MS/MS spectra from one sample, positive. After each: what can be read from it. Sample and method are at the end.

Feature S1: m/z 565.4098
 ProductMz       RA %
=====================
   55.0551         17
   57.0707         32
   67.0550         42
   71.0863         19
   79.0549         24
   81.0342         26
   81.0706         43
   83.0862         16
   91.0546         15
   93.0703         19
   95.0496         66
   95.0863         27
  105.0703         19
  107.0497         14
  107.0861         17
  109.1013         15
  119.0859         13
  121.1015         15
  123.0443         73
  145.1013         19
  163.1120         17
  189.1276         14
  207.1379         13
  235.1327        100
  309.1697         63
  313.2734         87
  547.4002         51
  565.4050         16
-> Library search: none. Formula: undetermined. Mass differences fit H2O to 547.4002. Fragments with one fitting formula: 123.0443 C7H7O2+, 95.0496 C6H7O+, 93.0703 C7H9+. Collision energy 27.5.

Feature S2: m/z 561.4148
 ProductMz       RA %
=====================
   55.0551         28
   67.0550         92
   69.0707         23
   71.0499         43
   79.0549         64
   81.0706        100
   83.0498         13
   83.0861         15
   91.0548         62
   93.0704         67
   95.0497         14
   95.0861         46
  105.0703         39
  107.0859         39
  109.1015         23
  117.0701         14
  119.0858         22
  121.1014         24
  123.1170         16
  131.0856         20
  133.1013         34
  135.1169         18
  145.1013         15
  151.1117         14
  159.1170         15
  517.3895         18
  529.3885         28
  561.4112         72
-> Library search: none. Formula: undetermined. Mass differences fit CH4O to 529.3885. Fragments with one fitting formula: 133.1013 C10H13+, 107.0859 C8H11+, 105.0703 C8H9+. Collision energy 27.5.

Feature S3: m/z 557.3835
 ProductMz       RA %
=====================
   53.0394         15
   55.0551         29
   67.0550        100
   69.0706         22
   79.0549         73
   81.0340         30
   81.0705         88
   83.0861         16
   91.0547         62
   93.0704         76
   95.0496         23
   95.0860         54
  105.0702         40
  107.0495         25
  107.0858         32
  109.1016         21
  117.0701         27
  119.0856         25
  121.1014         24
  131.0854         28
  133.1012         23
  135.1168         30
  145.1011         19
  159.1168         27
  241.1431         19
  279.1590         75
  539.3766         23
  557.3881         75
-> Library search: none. Formula: undetermined. Fragments with one fitting formula: 95.0860 C7H11+, 93.0704 C7H9+, 91.0547 C7H7+. Collision energy 27.5.

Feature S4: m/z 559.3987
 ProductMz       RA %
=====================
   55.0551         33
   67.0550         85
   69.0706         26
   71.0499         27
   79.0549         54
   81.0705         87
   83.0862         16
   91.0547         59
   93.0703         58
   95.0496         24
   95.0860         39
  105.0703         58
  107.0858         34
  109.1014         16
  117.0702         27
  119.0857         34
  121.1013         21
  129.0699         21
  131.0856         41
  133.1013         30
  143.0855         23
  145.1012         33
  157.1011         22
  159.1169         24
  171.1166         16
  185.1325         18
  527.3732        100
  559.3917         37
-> Tentative composition C34H55O6+. (p = 0.81). Collision energy 27.5.

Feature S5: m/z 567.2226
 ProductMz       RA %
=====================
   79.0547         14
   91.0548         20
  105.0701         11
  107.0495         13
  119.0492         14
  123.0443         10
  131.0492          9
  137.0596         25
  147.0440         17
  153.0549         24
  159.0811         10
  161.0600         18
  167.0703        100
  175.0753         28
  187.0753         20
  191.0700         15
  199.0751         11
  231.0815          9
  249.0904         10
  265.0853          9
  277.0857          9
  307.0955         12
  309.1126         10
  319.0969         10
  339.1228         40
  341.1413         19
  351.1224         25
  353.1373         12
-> Tentative composition C31H35O10+. (p = 0.77). Collision energy 27.5.

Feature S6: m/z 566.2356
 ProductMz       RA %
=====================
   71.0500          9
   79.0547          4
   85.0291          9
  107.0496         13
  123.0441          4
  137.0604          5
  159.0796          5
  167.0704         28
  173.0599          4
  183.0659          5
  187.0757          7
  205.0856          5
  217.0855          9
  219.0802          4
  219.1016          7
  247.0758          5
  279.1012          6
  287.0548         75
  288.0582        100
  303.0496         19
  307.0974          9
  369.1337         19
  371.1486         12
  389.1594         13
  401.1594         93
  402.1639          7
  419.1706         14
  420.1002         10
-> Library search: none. Formula: undetermined. Fragments with one fitting formula: 167.0704 C9H11O3+, 107.0496 C7H7O+. Collision energy 27.5.

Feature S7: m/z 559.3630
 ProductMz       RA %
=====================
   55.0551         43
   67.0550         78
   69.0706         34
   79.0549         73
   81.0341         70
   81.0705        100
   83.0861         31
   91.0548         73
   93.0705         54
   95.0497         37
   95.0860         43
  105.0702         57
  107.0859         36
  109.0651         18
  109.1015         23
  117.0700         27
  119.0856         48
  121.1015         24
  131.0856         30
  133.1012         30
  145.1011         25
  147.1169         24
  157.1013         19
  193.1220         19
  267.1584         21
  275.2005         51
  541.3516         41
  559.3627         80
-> Tentative composition C33H51O7+. (p = 0.81). Collision energy 27.5.

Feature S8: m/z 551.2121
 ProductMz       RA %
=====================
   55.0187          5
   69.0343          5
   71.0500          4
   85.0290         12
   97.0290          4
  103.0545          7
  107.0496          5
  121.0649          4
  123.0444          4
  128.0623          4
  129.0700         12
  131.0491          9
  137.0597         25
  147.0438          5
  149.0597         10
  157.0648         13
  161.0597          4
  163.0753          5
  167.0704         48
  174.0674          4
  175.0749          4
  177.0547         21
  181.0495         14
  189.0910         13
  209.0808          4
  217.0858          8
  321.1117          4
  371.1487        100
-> Ion C27H35O12+, likely [M+H]+ of C27H34O12; structure open. (p = 0.83). Collision energy 27.5.
Chance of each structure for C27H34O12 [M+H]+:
- 6% COc1cc(CC2COC(=O)C2Cc2cc(OC)c(O)c(OC)c2)ccc1OC1OC(CO)C(O)C(O)C1O (in silico)
- 4% COc1cc(CC2COC(=O)C2Cc2cc(OC)c(OC3OC(CO)C(O)C(O)C3O)c(OC)c2)ccc1O (in silico)
- 90% none of these

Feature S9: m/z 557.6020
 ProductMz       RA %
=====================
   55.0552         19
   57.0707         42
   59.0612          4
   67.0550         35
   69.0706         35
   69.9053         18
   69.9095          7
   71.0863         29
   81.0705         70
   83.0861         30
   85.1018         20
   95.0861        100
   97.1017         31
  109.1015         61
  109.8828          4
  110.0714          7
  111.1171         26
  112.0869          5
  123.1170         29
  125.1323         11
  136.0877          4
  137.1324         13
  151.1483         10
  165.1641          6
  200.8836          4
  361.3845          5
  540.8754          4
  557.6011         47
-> Tentative composition C40H77+. (p = 0.87). Collision energy 27.5.

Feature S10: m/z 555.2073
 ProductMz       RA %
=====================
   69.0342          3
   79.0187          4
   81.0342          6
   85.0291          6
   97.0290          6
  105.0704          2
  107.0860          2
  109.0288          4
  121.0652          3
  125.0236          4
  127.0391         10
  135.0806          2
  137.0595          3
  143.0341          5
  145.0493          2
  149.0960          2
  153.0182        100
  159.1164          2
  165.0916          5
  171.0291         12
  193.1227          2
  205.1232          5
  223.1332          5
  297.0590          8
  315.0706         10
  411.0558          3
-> Tentatively CC(C=CC1(O)C2(C)COC1(C)CC(=O)C2)OC1OC(COC(=O)c2cc(O)c(O)c(O)c2)C(O)C(O)C1O or a related isomer (C26H34O13, [M+H]+). (p = 0.50). Collision energy 27.5.
Chance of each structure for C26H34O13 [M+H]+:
- 15% CC(C=CC1(O)C2(C)COC1(C)CC(=O)C2)OC1OC(COC(=O)c2cc(O)c(O)c(O)c2)C(O)C(O)C1O
- 85% none of these

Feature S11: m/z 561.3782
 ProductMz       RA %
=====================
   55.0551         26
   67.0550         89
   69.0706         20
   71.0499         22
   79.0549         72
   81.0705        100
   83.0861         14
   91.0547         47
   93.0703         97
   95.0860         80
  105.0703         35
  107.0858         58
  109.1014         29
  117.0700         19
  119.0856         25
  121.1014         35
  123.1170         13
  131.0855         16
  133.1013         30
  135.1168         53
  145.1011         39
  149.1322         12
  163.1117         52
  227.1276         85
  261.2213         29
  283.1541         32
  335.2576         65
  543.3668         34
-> Ion C33H53O7+, likely [M+H]+ of C33H52O7; structure open. (p = 0.76). Collision energy 27.5.

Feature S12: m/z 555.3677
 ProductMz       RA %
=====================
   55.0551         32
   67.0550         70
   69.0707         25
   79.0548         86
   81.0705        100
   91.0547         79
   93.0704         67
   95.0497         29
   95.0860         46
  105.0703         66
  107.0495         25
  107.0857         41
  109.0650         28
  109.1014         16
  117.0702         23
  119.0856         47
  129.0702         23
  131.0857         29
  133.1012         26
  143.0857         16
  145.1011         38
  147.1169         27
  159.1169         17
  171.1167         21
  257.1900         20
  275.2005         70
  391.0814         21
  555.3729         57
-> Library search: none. Formula: undetermined. Fragments with one fitting formula: 119.0856 C9H11+, 105.0703 C8H9+, 95.0860 C7H11+. Collision energy 27.5.

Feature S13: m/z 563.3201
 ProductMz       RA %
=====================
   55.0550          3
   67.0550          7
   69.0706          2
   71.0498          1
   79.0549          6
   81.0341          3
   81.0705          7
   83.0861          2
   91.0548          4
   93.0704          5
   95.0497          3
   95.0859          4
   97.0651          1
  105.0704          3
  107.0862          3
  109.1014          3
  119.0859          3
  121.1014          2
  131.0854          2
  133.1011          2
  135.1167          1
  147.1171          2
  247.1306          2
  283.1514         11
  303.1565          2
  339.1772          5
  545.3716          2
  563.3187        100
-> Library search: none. Formula: undetermined. Fragments with one fitting formula: 119.0859 C9H11+, 109.1014 C8H13+, 95.0859 C7H11+. Collision energy 27.5.

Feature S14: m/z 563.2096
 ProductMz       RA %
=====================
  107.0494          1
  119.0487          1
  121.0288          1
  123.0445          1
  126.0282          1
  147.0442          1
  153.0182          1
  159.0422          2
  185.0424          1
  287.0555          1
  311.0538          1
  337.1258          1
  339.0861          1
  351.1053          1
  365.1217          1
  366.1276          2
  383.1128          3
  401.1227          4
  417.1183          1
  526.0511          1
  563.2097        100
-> Tentative composition C26H36NaO12+. (p = 0.79). Collision energy 27.5.

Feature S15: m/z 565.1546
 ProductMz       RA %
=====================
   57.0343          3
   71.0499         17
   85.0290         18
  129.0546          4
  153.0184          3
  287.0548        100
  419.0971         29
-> Tentatively CC1OC(Oc2c(-c3ccc(O)cc3)oc3cc(OC4OCC(O)C(O)C4O)cc(O)c3c2=O)C(O)C(O)C1O or a related isomer (C26H28O14, [M+H]+). Class: Flavonoids. (p = 0.52). Collision energy 27.5.
Chance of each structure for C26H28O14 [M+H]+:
- 6% CC1OC(Oc2c(-c3ccc(O)cc3)oc3cc(OC4OC(CO)C(O)C4O)cc(O)c3c2=O)C(O)C(O)C1O
- 5% CC1OC(Oc2c(-c3ccc(O)cc3)oc3cc(OC4OCC(O)C(O)C4O)cc(O)c3c2=O)C(O)C(O)C1O
- 3% Kaempferol 3-rhamnoside 4'-xyloside, CC1OC(Oc2c(-c3ccc(OC4OCC(O)C(O)C4O)cc3)oc3cc(O)cc(O)c3c2=O)C(O)C(O)C1O
- 86% none of these

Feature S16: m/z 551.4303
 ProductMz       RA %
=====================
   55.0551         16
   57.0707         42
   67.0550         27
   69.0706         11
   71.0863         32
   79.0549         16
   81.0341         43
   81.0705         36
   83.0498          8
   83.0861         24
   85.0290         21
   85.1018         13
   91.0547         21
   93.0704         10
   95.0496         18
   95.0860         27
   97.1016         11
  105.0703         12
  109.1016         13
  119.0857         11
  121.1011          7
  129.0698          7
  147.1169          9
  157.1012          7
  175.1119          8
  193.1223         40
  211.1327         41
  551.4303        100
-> Tentative composition C33H59O6+. Collision energy 27.5.

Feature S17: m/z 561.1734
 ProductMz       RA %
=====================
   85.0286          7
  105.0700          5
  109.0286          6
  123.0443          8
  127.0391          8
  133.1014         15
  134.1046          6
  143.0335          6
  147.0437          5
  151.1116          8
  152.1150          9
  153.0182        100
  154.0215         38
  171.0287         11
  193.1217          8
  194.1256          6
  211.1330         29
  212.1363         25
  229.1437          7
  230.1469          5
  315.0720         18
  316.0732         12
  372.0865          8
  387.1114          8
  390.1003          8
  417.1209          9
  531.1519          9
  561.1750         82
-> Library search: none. Formula: undetermined. Fragments with one fitting formula: 171.0287 C7H7O5+, 133.1014 C10H13+, 127.0391 C6H7O3+. Collision energy 27.5.

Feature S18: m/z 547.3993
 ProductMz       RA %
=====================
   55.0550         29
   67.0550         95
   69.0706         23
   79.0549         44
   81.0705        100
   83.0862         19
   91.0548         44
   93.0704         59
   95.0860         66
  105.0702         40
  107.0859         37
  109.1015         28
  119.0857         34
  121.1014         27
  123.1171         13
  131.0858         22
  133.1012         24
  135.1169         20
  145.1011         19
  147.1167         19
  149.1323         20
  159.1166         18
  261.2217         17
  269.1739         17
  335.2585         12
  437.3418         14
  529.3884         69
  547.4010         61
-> Tentative composition C33H55O6+. (p = 0.81). Collision energy 27.5.

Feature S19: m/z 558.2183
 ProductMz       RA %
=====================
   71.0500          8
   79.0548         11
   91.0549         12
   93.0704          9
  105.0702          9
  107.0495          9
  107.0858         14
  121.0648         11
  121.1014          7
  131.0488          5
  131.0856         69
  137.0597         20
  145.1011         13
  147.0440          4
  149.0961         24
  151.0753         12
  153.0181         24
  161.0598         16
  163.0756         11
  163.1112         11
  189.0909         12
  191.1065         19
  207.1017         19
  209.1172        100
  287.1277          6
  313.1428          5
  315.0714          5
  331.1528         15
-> Tentatively CC(C=CCC1C(=O)CCC1CC(=O)O)OC1OC(COC(=O)c2cc(O)c(O)c(O)c2)C(O)C(O)C1O or a related isomer (C25H32O13, [M+NH4]+). (p = 0.51). Collision energy 27.5.
Chance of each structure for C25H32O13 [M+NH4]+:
- 6% CC(C=CCC1C(=O)CCC1CC(=O)O)OC1OC(COC(=O)c2cc(O)c(O)c(O)c2)C(O)C(O)C1O
- 6% O=C(O)CC1CCC(=O)C1CC=CCCOC1OC(COC(=O)c2cc(O)c(O)c(O)c2)C(O)C(O)C1O
- 88% none of these

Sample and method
Source given for the study: Cheniella glauca
Acquired on: Q Exactive
Study: Reference metabolome of Cheniella glauca, several tissues, redundant spectra removed
